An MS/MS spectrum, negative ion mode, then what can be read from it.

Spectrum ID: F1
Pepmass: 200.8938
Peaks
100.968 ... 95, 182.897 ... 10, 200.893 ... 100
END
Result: Likely inorganic or metal-containing ion. A better scan would help confirm this. RT 694 s.

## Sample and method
Source: Asparagopsis taxiformis
Acquired on: Bruker timsTOF
Material: gametophyte thalli
Time: Spring
Sampling year: 2022
Sample metadata: temp: 18
Data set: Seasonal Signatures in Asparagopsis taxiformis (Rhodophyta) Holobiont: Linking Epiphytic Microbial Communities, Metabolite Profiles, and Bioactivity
